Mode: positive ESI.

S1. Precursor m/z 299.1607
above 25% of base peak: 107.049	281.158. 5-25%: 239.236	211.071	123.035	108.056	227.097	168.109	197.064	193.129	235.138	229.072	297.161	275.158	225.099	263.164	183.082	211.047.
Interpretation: Ion formula probably C19H23O3+. This scan alone may not settle the call. Some main peaks are unassigned, so the spectrum may be mixed. Elutes at 220 s.

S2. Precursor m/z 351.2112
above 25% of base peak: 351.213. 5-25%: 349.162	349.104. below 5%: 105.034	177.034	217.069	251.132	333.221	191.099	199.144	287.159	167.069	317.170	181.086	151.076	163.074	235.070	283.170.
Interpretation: Ion formula probably C18H32NaO5+. This scan alone may not settle the call. Elutes at 224 s.

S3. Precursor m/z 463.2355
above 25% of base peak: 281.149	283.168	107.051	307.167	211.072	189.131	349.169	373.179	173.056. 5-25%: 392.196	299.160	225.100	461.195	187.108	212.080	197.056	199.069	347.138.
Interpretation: Ion formula probably C25H35O8+. This scan alone may not settle the call. Some main peaks are unassigned, so the spectrum may be mixed. Elutes at 218 s.

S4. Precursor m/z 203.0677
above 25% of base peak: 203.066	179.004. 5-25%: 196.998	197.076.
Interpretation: Ion formula probably C10H12NaO3+. This ion alone may not settle the call. Elutes at 206 s.

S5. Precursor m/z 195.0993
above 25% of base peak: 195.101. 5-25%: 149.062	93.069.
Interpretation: Ion formula probably C11H15O3+. This scan alone may not settle the call. Elutes at 203 s.

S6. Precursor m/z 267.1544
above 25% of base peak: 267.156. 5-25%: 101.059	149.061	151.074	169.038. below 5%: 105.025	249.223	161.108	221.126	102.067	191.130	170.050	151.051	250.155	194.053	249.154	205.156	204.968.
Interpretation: Formula candidates: C10H23N2O6+ (53% of fragment height). Elutes at 214 s.

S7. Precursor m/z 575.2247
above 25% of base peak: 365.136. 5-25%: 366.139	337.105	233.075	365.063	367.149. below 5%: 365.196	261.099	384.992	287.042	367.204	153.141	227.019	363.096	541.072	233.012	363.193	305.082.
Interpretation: C31H36NaO9+; most likely C31H36O9 as [M+Na]+. No structure assigned. This scan alone may not settle the call. (p = 0.72). Elutes at 203 s.
Assigned peaks: m/z 367.149 C20H24NaO5+

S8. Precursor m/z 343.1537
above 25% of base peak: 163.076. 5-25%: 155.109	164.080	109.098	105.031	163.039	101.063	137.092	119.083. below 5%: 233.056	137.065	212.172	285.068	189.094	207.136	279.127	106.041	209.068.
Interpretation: [M+H]+ of C20H22O5; best candidate, uncertain: Di(propylene glycol) dibenzoate, CC(COCC(C)OC(=O)c1ccccc1)OC(=O)c1ccccc1. (p = 0.60). Elutes at 213 s.
Assigned peaks: m/z 163.076 C10H11O2+; m/z 163.039 C9H7O3+
Possible structures for C20H22O5 [M+H]+ (probability): Di(propylene glycol) dibenzoate, CC(COCC(C)OC(=O)c1ccccc1)OC(=O)c1ccccc1 60%; 2-(2-benzoyloxypropoxy)propyl benzoate, CC(COC(=O)c1ccccc1)OCC(C)OC(=O)c1ccccc1 5%; not listed 35%

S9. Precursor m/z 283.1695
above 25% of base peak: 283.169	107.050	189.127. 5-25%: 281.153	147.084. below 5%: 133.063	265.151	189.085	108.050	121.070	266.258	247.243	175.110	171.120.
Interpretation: Ion formula probably C19H23O2+. This scan alone may not settle the call. (p = 0.79). Elutes at 217 s.
Assigned peaks: m/z 283.169 C19H23O2+ (precursor); m/z 189.127 C13H17O+; m/z 133.063 C9H9O+; m/z 107.050 C7H7O+

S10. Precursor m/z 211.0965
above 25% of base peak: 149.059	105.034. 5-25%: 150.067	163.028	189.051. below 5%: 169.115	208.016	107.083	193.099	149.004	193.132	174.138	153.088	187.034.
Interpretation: [M+H]+ of C11H14O4, probably 2-(2-Hydroxyethoxy)ethyl benzoate, O=C(OCCOCCO)c1ccccc1. Class: Benzene and substituted derivatives. This scan alone may not settle the call. (p = 0.76). Elutes at 224 s.
Assigned peaks: m/z 149.059 C9H9O2+; m/z 105.034 C7H5O+ benzoyl
Possible structures for C11H14O4 [M+H]+ (probability): 2-(2-Hydroxyethoxy)ethyl benzoate, O=C(OCCOCCO)c1ccccc1 76%; not listed 24%

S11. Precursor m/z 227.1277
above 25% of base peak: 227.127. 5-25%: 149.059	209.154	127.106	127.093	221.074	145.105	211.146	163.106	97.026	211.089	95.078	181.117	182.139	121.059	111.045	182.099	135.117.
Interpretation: Ion formula probably C12H19O4+. This scan alone may not settle the call. Elutes at 221 s.

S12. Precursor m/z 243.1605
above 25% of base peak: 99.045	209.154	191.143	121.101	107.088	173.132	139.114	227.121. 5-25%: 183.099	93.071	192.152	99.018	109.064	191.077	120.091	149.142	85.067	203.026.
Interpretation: Ion formula probably C13H23O4+. This scan alone may not settle the call. Elutes at 221 s.

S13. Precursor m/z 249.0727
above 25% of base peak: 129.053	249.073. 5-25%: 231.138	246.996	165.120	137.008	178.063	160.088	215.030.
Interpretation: Unassigned. Elutes at 208 s.

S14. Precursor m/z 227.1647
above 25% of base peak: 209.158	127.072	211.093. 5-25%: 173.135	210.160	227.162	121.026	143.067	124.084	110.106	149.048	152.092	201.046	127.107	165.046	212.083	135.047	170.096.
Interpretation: Ion formula C13H23O3+; adduct and structure open. This scan alone may not settle the call. Some main peaks are unassigned, so the spectrum may be mixed. Elutes at 209 s.

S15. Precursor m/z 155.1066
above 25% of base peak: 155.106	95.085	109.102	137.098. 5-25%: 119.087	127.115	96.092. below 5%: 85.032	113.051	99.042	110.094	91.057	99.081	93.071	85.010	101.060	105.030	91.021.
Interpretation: C9H15O2+; most likely C9H14O2 as [M+H]+. No structure assigned. Class: Lactones. This scan alone may not settle the call. (p = 0.92). Elutes at 213 s.
Assigned peaks: m/z 155.106 C9H15O2+ (precursor); m/z 119.087 C9H11+; m/z 109.102 C8H13+; m/z 101.060 C5H9O2+; m/z 99.081 C6H11O+; m/z 95.085 C7H11+; m/z 93.071 C7H9+
Possible structures for C9H14O2 [M+H]+ (probability): Octahydrocoumarin, trans-(-)-, O=C1CCC2CCCCC2O1 30%; 5-pent-1-enyloxolan-2-one, CCCC=CC1CCC(=O)O1 16%; 5-(3-methylbut-1-enyl)oxolan-2-one, CC(C)C=CC1CCC(=O)O1 4%; 5-(2,2-dimethylcyclopropyl)oxolan-2-one, CC1(C)CC1C1CCC(=O)O1 3%; not listed 47%

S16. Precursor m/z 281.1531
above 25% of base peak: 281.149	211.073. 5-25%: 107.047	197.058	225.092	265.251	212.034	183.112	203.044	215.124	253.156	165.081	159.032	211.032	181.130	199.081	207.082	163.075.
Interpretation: Losses from the precursor: C4H8 to 225.092. Formula candidates: C19H21O2+ (32% of fragment height). Elutes at 227 s.

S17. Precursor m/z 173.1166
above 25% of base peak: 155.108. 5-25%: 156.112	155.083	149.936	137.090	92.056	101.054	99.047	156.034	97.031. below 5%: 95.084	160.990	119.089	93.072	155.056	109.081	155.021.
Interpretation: C9H17O3+; most likely C9H16O3 as [M+H]+. No structure assigned. This scan alone may not settle the call. (p = 0.88). Elutes at 225 s.
Assigned peaks: m/z 155.108 C9H15O2+; m/z 95.084 C7H11+

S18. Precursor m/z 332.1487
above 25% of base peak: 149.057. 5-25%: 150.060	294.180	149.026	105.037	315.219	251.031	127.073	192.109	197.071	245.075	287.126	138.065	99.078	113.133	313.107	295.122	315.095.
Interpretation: Ion formula C18H22NO5+; adduct and structure open. This scan alone may not settle the call. Some main peaks are unassigned, so the spectrum may be mixed. Elutes at 211 s.

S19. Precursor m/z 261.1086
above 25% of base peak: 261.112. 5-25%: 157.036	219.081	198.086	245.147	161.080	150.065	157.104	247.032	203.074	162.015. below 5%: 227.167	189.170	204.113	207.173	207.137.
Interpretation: Ion formula probably C13H18NaO4+. This ion alone may not settle the call. Elutes at 227 s.

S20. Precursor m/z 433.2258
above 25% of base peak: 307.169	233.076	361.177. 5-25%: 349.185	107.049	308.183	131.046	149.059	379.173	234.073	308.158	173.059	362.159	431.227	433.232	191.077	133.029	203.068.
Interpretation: C24H33O7+; most likely C24H32O7 as [M+H]+. No structure assigned. This scan alone may not settle the call. (p = 0.84). Elutes at 216 s.
Assigned peaks: m/z 379.173 C20H27O7+; m/z 361.177 C24H25O3+; m/z 307.169 C21H23O2+; m/z 173.059 C11H9O2+; m/z 149.059 C9H9O2+; m/z 133.029 C8H5O2+; m/z 107.049 C7H7O+

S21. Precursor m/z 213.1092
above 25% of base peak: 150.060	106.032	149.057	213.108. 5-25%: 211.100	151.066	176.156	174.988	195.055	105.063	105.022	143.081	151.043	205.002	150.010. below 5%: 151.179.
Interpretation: Ion formula probably C11H17O4+. This scan alone may not settle the call. Some main peaks are unassigned, so the spectrum may be mixed. Elutes at 202 s.

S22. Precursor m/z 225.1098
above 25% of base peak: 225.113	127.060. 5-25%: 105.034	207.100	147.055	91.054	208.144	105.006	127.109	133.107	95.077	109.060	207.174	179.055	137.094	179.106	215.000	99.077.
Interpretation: Ion formula C12H17O4+; adduct and structure open. This scan alone may not settle the call. Some main peaks are unassigned, so the spectrum may be mixed. Elutes at 212 s.

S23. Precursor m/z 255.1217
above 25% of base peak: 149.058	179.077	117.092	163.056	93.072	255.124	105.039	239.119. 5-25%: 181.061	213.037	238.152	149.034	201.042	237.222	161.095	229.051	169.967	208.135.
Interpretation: Ion formula probably C13H19O5+. This scan alone may not settle the call. Some main peaks are unassigned, so the spectrum may be mixed. Elutes at 209 s.

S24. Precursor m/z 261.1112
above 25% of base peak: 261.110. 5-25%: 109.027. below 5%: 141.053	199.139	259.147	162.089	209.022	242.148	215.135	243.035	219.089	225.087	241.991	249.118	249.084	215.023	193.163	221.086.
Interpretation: Ion formula probably C13H18NaO4+. This ion alone may not settle the call. Elutes at 215 s.

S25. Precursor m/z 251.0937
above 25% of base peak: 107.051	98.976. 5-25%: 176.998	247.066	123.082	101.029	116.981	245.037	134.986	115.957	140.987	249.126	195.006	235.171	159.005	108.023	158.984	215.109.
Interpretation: Formula candidates: C12H16N2O2P+ (40% of fragment height). Elutes at 223 s.

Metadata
Source: Homo sapiens
Mass spectrometer: maXis
Treatment: decomposition of donor body outdoors
Method: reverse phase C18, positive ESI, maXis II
Extract: 80% methanol
Clinical group: deceased
Material: skin swab
Title: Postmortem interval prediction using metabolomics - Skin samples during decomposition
